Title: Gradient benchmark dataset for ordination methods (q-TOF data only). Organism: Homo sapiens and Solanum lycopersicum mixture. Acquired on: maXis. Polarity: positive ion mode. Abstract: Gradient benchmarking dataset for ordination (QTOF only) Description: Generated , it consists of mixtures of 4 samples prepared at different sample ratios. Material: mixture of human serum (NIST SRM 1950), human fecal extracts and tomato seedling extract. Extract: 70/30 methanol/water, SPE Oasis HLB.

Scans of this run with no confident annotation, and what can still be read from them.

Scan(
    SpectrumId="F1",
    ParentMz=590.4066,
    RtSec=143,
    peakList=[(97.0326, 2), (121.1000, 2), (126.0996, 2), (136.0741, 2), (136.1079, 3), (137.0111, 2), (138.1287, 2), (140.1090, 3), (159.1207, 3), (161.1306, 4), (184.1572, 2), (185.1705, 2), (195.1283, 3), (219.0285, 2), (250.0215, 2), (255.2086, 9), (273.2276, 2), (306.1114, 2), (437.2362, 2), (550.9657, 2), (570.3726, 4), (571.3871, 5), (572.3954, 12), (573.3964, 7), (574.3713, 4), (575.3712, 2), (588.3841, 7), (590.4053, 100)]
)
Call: Losses from the precursor: H2O to 572.3954. Tentative composition C34H56NO7+. This scan alone may not settle the call.

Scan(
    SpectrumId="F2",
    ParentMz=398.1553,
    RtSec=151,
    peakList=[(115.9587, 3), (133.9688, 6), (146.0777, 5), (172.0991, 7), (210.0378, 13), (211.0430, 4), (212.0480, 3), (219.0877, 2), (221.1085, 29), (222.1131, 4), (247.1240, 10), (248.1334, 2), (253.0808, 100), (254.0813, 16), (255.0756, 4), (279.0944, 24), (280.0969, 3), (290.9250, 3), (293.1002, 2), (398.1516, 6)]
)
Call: Main product ions: 279.0944 C17H15N2S+, 255.0756 C14H11N2O3+, 253.0808 C15H13N2S+, 247.1240 C17H15N2+, 221.1085 C15H13N2+, 210.0378 C13H8NS+. Likely O=C(O)COCCN1CCN(C2=Nc3ccccc3Sc3ccccc32)CC1 (C21H23N3O3S, [M+H]+). Likely class: Benzothiazepines. Estimated probability 0.72.
Candidates for C21H23N3O3S [M+H]+, with the chance of each: O=C(O)COCCN1CCN(C2=Nc3ccccc3Sc3ccccc32)CC1 (0.72); not listed (0.28)

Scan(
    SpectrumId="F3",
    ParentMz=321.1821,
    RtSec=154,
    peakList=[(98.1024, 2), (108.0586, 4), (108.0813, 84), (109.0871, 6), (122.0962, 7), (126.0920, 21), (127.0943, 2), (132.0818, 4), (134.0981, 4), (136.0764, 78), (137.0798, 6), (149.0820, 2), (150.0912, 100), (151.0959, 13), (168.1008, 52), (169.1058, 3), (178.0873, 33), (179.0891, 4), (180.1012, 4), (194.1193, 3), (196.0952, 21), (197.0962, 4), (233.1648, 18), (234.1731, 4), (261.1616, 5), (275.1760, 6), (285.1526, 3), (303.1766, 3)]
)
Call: Ion C17H25N2O4+, likely [M+H]+ of C17H24N2O4; structure open. Estimated probability 0.89.

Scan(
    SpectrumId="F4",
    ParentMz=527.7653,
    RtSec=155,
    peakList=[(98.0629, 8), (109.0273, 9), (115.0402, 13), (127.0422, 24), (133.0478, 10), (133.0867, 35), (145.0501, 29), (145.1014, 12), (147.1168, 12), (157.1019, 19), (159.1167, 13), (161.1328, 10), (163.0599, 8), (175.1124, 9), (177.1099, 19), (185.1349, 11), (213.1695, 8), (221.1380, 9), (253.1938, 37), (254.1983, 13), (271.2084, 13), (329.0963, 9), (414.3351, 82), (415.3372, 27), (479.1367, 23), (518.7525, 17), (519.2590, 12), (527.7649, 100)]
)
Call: Fragments with one fitting formula: 161.1328 C12H17+, 159.1167 C12H15+, 157.1019 C12H13+, 147.1168 C11H15+, 145.1014 C11H13+, 133.0867 C6H13O3+.

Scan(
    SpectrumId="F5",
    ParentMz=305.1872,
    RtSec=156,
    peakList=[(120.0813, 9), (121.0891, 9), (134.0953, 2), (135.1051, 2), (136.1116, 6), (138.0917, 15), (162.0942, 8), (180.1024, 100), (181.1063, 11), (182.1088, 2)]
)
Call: Composition C17H25N2O3+; not identified further. This scan alone may not settle the call. Estimated probability 0.92.

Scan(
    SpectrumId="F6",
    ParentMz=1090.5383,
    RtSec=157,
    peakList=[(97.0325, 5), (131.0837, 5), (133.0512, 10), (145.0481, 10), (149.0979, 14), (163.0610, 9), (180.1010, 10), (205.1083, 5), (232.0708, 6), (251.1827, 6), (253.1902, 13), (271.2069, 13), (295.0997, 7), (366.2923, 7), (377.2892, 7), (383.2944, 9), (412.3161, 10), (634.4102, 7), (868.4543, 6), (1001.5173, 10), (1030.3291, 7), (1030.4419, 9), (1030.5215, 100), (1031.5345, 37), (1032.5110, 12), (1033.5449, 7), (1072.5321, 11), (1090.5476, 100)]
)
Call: Losses from the precursor: H2O to 1072.5321, C2H4O2 to 1030.5215. Ion C52H84NO23+, likely [M+H]+ of C52H83NO23; structure open. Estimated probability 0.76.
Candidates for C52H83NO23 [M+H]+, with the chance of each: CC(=O)OC1CC(C)CNC12OC1CC3C4CC=C5CC(OC6OC(CO)C(OC7OC(CO)C(O)C(OC8OCC(O)C(O)C8O)C7OC7OC(CO)C(O)C(O)C7O)C(O)C6O)CCC5(C)C4CCC3(C)C1C2C (in silico) (0.20); not listed (0.80)

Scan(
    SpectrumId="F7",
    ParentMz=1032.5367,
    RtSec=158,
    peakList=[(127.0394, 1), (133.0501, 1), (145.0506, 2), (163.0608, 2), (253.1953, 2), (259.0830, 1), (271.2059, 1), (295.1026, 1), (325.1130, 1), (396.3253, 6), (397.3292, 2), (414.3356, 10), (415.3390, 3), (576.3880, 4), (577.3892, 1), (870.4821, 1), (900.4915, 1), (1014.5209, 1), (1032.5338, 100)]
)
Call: Fragment formulas: 414.3356 C27H44NO2+, 396.3253 C27H42NO+. [M+H]+ of C50H81NO21; a weak lead is CC1CC(O)C2C(C)C3C(CC4C5CC=C6CC(OC7OC(CO)C(OC8OC(CO)C(O)C(OC9OCC(O)C(O)C9O)C8OC8OC(CO)C(O)C(O)C8O)C(O)C7O)CCC6(C)C5CCC43C)N2C1 or something close to it. Estimated probability 0.52.
Candidates for C50H81NO21 [M+H]+, with the chance of each: Dehydrotomatine, CC1CCC2(NC1)OC1CC3C4CC=C5CC(OC6OC(CO)C(OC7OC(CO)C(O)C(OC8OCC(O)C(O)C8O)C7OC7OC(CO)C(O)C(O)C7O)C(O)C6O)CCC5(C)C4CCC3(C)C1C2C (0.29); CC1CCC2(C)C(=NC1)OC1CC3C4CCC5CC(OC6OC(CO)C(OC7OC(CO)C(O)C(OC8OCC(O)C(O)C8O)C7OC7OC(CO)C(O)C(O)C7O)C(O)C6O)CCC5(C)C4CCC3(C)C12 (0.09); CC1CC(O)C2C(C)C3C(CC4C5CC=C6CC(OC7OC(CO)C(OC8OC(CO)C(O)C(OC9OCC(O)C(O)C9O)C8OC8OC(CO)C(O)C(O)C8O)C(O)C7O)CCC6(C)C5CCC43C)N2C1 (0.06); not listed (0.56)

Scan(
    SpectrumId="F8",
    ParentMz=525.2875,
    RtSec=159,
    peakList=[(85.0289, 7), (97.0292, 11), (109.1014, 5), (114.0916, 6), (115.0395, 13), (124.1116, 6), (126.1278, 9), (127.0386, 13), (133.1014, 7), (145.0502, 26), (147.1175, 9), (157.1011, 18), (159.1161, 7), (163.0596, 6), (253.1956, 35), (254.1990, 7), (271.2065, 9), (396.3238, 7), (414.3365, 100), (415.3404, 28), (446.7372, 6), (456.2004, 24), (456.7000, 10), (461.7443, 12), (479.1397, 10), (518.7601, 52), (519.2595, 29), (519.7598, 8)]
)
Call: Fragments with one fitting formula: 157.1011 C12H13+, 147.1175 C11H15+, 133.1014 C10H13+, 126.1278 C8H16N+, 115.0395 C5H7O3+, 97.0292 C5H5O2+, 85.0289 C4H5O2+.

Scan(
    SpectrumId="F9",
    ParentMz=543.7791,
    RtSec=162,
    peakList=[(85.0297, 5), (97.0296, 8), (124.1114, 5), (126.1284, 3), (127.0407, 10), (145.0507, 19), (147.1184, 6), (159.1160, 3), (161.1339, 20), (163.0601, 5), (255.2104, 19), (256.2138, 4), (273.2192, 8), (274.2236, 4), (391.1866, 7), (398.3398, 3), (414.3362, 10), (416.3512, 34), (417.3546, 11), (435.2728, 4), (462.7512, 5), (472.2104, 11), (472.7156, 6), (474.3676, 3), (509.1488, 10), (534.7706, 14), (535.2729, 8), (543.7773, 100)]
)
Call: Fragments with one fitting formula: 161.1339 C12H17+, 126.1284 C8H16N+, 97.0296 C5H5O2+, 85.0297 C4H5O2+.

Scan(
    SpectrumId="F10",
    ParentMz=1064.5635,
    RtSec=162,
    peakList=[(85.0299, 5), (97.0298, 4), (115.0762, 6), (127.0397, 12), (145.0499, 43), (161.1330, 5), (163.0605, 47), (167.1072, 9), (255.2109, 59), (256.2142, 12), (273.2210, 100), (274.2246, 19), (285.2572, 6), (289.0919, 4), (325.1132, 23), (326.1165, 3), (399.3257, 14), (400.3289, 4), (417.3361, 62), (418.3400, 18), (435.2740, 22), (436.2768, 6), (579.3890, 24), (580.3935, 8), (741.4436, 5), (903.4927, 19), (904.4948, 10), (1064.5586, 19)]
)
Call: Tentative composition C51H84NO22+. What was isolated is the M+2 isotope of that ion. Estimated probability 0.65.

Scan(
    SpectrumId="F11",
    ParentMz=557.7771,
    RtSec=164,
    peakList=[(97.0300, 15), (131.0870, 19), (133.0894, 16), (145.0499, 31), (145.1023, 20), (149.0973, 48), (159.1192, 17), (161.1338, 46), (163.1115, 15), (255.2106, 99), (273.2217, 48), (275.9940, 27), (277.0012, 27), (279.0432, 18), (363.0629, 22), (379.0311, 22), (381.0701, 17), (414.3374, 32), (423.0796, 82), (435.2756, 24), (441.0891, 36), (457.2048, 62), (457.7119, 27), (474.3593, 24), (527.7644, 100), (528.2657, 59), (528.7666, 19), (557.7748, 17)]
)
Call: Losses from the precursor: CH2O to 527.7644. Fragments with one fitting formula: 161.1338 C12H17+, 149.0973 C10H13O+, 145.1023 C11H13+.

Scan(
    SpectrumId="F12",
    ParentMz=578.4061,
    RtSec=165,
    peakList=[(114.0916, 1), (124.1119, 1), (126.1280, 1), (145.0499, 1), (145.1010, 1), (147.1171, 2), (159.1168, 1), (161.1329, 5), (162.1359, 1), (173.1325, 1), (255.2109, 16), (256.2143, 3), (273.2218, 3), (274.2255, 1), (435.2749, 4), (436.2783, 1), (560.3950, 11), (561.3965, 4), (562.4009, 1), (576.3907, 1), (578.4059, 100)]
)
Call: Losses from the precursor: H2O to 560.3950. Fragment formulas: 560.3950 C33H54NO6+, 255.2109 C19H27+. [M+H]+ of C33H55NO7; probably CC1CCC2(NC1)OC1CC3C4CCC5CC(OC6OC(CO)C(O)C(O)C6O)CCC5(C)C4CCC3(C)C1C2C or a near isomer. Estimated probability 0.71.
Candidates for C33H55NO7 [M+H]+, with the chance of each: CC1CCC2(NC1)OC1CC3C4CCC5CC(OC6OC(CO)C(O)C(O)C6O)CCC5(C)C4CCC3(C)C1C2C (0.71); not listed (0.29)

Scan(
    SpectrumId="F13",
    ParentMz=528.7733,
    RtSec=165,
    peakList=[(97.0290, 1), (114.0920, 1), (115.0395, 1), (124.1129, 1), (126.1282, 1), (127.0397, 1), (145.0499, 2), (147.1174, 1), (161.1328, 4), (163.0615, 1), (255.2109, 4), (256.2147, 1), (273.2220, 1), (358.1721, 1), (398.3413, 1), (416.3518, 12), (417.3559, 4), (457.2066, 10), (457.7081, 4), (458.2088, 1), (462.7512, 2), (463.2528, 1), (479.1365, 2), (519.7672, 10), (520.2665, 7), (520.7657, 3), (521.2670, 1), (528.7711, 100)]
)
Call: Fragments with one fitting formula: 161.1328 C12H17+, 147.1174 C11H15+, 127.0397 C6H7O3+, 126.1282 C8H16N+, 124.1129 C8H14N+, 115.0395 C5H7O3+, 114.0920 C6H12NO+, 97.0290 C5H5O2+.

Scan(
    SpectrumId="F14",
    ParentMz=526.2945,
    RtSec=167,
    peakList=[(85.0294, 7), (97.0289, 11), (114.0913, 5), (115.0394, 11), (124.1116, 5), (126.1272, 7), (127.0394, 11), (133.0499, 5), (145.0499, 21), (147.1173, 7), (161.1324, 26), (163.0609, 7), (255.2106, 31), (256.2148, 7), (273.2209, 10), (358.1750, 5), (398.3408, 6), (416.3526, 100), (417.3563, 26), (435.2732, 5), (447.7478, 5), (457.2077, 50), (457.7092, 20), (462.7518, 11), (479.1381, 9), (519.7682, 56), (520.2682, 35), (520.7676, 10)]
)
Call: Fragments with one fitting formula: 161.1324 C12H17+, 147.1173 C11H15+, 126.1272 C8H16N+, 115.0394 C5H7O3+, 85.0294 C4H5O2+.

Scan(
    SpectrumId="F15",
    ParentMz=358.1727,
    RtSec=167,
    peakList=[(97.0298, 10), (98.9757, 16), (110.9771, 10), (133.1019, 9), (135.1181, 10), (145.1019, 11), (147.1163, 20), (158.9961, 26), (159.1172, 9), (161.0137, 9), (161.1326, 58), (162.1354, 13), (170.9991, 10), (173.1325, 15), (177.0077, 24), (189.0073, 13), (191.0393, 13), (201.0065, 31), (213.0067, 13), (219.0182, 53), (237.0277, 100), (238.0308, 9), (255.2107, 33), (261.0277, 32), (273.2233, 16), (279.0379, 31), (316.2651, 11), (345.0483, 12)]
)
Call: Reads as calcium adduct ion (CaC10H30N4O7+). Estimated probability 0.55.

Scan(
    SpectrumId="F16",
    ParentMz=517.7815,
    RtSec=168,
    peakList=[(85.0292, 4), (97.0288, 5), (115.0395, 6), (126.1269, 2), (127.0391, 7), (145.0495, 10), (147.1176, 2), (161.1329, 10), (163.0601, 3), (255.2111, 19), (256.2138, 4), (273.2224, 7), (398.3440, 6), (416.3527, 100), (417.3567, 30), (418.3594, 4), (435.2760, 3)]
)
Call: Fragments with one fitting formula: 161.1329 C12H17+, 115.0395 C5H7O3+.

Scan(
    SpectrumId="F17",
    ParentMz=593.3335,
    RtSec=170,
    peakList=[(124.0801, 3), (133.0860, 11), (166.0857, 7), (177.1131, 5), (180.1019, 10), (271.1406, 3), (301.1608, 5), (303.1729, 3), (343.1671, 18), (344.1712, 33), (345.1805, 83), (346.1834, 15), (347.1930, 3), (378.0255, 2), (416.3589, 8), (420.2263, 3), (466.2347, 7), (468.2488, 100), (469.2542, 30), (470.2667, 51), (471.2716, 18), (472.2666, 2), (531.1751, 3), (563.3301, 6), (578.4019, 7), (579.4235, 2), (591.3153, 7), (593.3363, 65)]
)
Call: [M+H]+ of C33H44N4O6; best candidate, uncertain: Urobilinogen, CCC1=C(C)C(Cc2[nH]c(Cc3[nH]c(CC4NC(=O)C(C)=C4CC)c(C)c3CCC(=O)O)c(CCC(=O)O)c2C)NC1=O. Likely class: Tetrapyrroles and derivatives. Estimated probability 0.57.
Candidates for C33H44N4O6 [M+H]+, with the chance of each: Urobilinogen, CCC1=C(C)C(Cc2[nH]c(Cc3[nH]c(CC4NC(=O)C(C)=C4CC)c(C)c3CCC(=O)O)c(CCC(=O)O)c2C)NC1=O (0.57); CCC=C(C)C(Cc1[nH]c(C=C2N=C(CC3NC(=O)C(C)=C3CC)C(C)=C2CCC(=O)O)c(CCC(=O)O)c1C)NC=O (0.04); CCC1=C(C)C(Cc2[nH]c(Cc3[nH]c(CC4NC(=O)C(CC)=C4C)c(C)c3CCC(=O)O)c(CCC(=O)O)c2C)NC1=O (0.04); not listed (0.35)

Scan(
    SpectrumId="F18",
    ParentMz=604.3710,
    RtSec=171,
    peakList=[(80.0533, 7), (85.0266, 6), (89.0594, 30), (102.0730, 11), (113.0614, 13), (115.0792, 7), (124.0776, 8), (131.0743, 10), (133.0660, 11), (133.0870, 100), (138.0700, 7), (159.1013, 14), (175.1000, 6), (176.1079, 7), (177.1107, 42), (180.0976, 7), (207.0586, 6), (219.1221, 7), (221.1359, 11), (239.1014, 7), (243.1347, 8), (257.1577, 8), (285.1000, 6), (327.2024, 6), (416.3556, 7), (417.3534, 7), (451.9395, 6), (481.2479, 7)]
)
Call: Peaks explained: 159.1013 C8H15O3+, 133.0870 C6H13O3+, 133.0660 C9H9O+, 89.0594 C4H9O2+. Tentative composition C30H54NO11+. Estimated probability 0.84.

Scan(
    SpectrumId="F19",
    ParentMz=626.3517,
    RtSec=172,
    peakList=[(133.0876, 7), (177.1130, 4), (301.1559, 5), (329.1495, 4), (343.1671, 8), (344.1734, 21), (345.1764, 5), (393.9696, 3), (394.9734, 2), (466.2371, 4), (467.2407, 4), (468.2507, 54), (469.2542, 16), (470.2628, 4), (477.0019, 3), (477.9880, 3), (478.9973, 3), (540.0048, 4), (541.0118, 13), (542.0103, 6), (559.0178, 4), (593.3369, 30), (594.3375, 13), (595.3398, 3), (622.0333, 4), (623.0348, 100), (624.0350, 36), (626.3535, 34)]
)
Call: Tentative composition C30H53NNaO11+. This ion alone may not settle the call. Much of the strong signal is not assigned to this ion.
